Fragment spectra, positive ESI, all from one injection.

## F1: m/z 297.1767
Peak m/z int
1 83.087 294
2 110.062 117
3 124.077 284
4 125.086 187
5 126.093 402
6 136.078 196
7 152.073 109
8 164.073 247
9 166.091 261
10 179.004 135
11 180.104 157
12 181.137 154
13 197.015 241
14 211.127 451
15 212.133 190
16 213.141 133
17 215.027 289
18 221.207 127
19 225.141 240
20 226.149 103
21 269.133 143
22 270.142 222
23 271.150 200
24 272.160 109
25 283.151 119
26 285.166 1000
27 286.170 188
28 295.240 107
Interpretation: Low-mass fragments fit 126.093 C7H12NO+, 124.077 C7H10NO+, 83.087 C6H11+. Retention 4.1 min.

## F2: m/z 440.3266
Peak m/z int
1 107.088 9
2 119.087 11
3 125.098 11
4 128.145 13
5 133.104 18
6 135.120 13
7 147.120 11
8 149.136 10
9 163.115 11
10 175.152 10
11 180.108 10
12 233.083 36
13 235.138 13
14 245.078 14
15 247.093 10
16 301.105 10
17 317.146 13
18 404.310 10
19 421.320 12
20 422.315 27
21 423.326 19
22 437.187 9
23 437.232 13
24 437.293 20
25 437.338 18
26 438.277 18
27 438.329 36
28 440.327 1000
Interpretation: Mass differences fit H2O to 422.315. Retention 4.9 min.

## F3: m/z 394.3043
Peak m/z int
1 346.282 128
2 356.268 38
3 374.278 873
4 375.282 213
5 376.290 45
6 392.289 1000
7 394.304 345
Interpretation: Candidate ion formulas, none certain: C22H40N3O3+ (70% of fragment height). Retention 5.0 min.

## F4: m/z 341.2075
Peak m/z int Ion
1 105.034 136 C7H5O+
2 163.076 114 C10H11O2+
3 177.139 146 C11H17N2+
4 205.132 52 C12H17N2O+
5 207.150 177 C12H19N2O+
6 219.150 112 C13H19N2O+
7 223.144 90 C12H19N2O2+
8 231.053 64
9 231.148 52 C14H19N2O+
10 233.060 49
11 233.128 98
12 235.144 779 C13H19N2O2+
13 236.146 101
14 237.160 242 C13H21N2O2+
15 249.160 110 C14H21N2O2+ (loss of C3H8O3)
16 251.140 215 C13H19N2O3+ (loss of C4H10O2)
17 253.155 1000 C13H21N2O3+ (loss of C4H8O2)
18 254.158 97
19 259.145 91 C15H19N2O2+ (loss of C2H10O3)
20 265.086 225
21 277.154 253 C15H21N2O3+ (loss of C2H8O2)
22 295.166 136 C15H23N2O4+ (loss of C2H6O)
23 297.113 79
24 323.197 498 C17H27N2O4+ (loss of H2O)
25 324.200 60
26 339.142 52
27 339.178 80
28 341.207 313 C17H29N2O5+ (precursor)
Interpretation: Ion formula probably C17H29N2O5+. Confidence 0.79. Retention 3.0 min.

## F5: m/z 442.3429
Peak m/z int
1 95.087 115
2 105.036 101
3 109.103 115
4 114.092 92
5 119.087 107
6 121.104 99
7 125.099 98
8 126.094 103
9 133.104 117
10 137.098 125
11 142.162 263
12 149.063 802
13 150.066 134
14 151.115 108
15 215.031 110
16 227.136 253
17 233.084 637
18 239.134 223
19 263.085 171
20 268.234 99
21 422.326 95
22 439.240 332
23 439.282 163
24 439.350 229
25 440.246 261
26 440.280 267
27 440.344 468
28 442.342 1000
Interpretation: Low-mass fragments fit 137.098 C9H13O+, 95.087 C7H11+. Retention 5.0 min.

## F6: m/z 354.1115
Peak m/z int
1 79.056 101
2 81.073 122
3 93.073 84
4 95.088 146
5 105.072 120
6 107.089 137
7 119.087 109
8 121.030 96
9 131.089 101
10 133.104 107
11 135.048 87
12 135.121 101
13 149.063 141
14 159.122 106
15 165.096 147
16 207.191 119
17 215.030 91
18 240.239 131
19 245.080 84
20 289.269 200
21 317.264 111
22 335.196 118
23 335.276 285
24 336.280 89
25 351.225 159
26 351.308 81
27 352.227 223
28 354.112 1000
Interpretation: Low-mass fragments fit 95.088 C7H11+, 79.056 C6H7+. Retention 5.1 min.

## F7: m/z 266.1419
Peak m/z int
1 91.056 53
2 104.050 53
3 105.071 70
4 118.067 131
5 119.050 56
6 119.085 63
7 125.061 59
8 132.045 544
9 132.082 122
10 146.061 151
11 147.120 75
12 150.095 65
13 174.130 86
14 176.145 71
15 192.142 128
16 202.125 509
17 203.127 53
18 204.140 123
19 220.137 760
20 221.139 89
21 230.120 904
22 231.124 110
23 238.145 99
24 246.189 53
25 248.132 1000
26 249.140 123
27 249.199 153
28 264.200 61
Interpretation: Mass differences fit H2O to 248.132, 2 H2O to 230.120, CH2O2 to 220.137, CH2O2 + H2O to 202.125. Candidate ion formulas, none certain: C11H24NO4S+ (89% of fragment height). The first would be C11H23NO4S as [M+H]+. If C11H24NO4S+: main product ions: 248.132 C11H22NO3S+, 238.145 C10H24NO3S+, 230.120 C11H20NO2S+, 220.137 C10H22NO2S+, 204.140 C10H22NOS+, 202.125 C10H20NOS+, 192.142 C9H22NOS+, 176.145 C9H22NS+, 174.130 C9H20NS+, 150.095 C6H16NOS+, 147.120 C8H19S+, 132.082 C9H10N+, 125.061 C7H9O2+, 119.085 C9H11+, 119.050 C8H7O+, 118.067 C8H8N+, 105.071 C8H9+, 104.050 C7H6N+, 91.056 C7H7+. Retention 3.6 min.

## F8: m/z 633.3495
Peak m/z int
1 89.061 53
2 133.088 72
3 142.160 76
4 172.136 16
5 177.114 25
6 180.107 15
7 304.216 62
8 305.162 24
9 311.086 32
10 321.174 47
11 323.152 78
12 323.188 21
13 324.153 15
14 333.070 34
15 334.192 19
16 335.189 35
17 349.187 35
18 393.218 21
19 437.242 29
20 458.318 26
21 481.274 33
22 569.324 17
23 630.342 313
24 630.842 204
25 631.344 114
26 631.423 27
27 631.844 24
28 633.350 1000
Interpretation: Low-mass fragments fit 142.160 C9H20N+, 89.061 C4H9O2+. Often a marker: 89.061 (polyethylene glycol unit); isomers are possible. Retention 3.8 min.

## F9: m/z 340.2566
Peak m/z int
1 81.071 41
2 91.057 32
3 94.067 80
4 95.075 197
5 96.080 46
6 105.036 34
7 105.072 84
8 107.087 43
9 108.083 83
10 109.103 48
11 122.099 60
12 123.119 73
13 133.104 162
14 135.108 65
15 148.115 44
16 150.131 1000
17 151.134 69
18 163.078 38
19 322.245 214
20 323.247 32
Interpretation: Mass differences fit H2O to 322.245. Low-mass fragments fit 94.067 C6H8N+. Retention 4.9 min.

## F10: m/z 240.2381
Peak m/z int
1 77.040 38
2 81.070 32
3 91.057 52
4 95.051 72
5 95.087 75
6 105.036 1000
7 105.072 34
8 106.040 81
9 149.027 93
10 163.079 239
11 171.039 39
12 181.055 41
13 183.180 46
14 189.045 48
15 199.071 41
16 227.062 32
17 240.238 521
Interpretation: No annotation. Retention 5.2 min.

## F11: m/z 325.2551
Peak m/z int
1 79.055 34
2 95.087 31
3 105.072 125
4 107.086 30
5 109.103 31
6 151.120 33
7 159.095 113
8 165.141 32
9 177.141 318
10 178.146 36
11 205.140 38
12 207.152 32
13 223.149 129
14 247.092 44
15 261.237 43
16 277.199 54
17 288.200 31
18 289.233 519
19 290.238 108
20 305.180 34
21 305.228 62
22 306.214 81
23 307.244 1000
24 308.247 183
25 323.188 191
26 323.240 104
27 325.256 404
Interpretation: Mass differences fit H2O to 307.244, 2 H2O to 289.233. Retention 4.0 min.

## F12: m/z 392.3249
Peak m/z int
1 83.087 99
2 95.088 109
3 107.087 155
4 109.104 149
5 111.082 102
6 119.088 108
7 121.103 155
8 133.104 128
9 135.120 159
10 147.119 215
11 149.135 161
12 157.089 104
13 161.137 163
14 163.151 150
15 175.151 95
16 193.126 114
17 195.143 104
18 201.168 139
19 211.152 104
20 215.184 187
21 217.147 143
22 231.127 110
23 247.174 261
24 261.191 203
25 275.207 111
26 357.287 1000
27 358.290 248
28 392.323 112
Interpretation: Mass differences fit H2O + NH3 to 357.287. Low-mass fragments fit 121.103 C9H13+, 111.082 C7H11O+, 107.087 C8H11+, 83.087 C6H11+. Retention 4.4 min.

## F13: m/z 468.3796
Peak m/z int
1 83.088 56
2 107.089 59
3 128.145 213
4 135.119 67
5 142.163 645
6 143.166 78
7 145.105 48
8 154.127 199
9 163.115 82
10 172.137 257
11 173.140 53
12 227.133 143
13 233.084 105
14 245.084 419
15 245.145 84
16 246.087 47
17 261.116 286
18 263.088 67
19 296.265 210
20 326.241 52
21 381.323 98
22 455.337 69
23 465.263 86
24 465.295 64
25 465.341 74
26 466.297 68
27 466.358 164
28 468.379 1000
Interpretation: Low-mass fragments fit 128.145 C8H18N+. Retention 5.2 min.

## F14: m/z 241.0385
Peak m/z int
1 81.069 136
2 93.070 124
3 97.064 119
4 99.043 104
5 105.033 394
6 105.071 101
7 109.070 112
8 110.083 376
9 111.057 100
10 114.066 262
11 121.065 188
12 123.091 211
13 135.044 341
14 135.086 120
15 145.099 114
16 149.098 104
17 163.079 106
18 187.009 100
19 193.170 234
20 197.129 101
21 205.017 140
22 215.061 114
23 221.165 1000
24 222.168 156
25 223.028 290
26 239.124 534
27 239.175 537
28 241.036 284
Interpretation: Mass differences fit H2O to 223.028, 2 H2O to 205.017. Retention 2.9 min.

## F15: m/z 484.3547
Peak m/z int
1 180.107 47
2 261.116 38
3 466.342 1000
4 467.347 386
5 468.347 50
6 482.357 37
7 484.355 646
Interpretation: Mass differences fit H2O to 466.342. Candidate ion formulas, none certain: C29H46N3O3+ (63% of fragment height); C25H52NNaO4P+ (72% of fragment height). Retention 4.9 min.

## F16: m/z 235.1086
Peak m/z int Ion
1 91.055 75 C7H7+
2 118.066 251 C8H8N+
3 120.080 93 C8H10N+
4 132.080 72 C9H10N+
5 135.094 65 C8H11N2+
6 145.076 235 C9H9N2+ (loss of C3H6O3)
7 146.085 71
8 147.092 514 C9H11N2+ (loss of C3H4O3)
9 159.092 160 C10H11N2+ (loss of C2H4O3)
10 160.100 238
11 161.071 52 C9H9N2O+ (loss of C3H6O2)
12 161.108 243 C10H13N2+ (loss of C2H2O3)
13 167.029 57
14 173.072 349 C10H9N2O+ (loss of C2H6O2)
15 174.077 83
16 177.080 57
17 185.042 60
18 186.092 73
19 187.095 75
20 189.102 241 C11H13N2O+ (loss of CH2O2)
21 191.082 1000 C10H11N2O2+ (loss of C2H4O)
22 192.085 104
23 215.155 226
24 216.158 68
25 217.099 361 C12H13N2O2+ (loss of H2O)
26 218.102 86
27 233.168 78
28 235.109 141 C12H15N2O3+ (precursor)
Interpretation: Tentatively 4-(2-hydroxyethyl)-6,7-dimethyl-1H-quinoxaline-2,3-dione, Cc1cc2[nH]c(=O)c(=O)n(CCO)c2cc1C (C12H14N2O3, [M+H]+). Confidence 0.54. Retention 3.2 min.
Structure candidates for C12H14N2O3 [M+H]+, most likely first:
  4-(2-hydroxyethyl)-6,7-dimethyl-1H-quinoxaline-2,3-dione, Cc1cc2[nH]c(=O)c(=O)n(CCO)c2cc1C 54%
  not listed 46%

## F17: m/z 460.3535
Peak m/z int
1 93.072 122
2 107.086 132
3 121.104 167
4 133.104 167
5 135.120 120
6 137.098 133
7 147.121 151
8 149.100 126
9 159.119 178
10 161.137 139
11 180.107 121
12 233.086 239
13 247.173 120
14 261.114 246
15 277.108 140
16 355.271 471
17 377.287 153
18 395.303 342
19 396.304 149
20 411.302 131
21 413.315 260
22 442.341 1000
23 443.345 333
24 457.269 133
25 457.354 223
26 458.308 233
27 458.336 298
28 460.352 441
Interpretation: Mass differences fit H2O to 442.341. Low-mass fragments fit 137.098 C9H13O+, 93.072 C7H9+. Retention 4.9 min.

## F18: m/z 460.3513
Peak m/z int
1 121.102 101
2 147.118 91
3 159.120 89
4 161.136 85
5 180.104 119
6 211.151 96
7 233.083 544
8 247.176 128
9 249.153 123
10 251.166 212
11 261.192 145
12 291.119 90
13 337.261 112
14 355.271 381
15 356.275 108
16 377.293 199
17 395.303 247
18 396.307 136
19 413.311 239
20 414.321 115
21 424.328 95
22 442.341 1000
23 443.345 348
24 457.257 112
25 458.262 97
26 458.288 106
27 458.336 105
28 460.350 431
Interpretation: Mass differences fit H2O to 442.341. Low-mass fragments fit 121.102 C9H13+. Candidate ion formulas, none certain: C25H47N3NaO3+ (85% of fragment height). Retention 4.4 min.

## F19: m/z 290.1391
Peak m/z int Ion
1 81.070 30
2 102.091 115 C5H12NO+
3 121.065 43 C8H9O+
4 123.117 72 C9H15+
5 145.049 150 C6H9O4+
6 160.098 33
7 187.009 47
8 202.107 196 C9H16NO4+ (loss of C7H4)
9 205.017 207
10 215.058 217
11 216.065 52 C12H10NO3+ (loss of C4H10O)
12 223.027 376
13 224.031 31
14 241.038 470
15 259.049 44
16 272.128 1000 C16H18NO3+ (loss of H2O)
17 273.131 135
18 273.160 124
19 274.136 31
20 290.138 565 C16H20NO4+ (precursor)
Interpretation: Ion formula probably C16H20NO4+. Confidence 0.65. Retention 2.9 min.

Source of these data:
Sample origin: Homo sapiens
Acquired on: impact
Sample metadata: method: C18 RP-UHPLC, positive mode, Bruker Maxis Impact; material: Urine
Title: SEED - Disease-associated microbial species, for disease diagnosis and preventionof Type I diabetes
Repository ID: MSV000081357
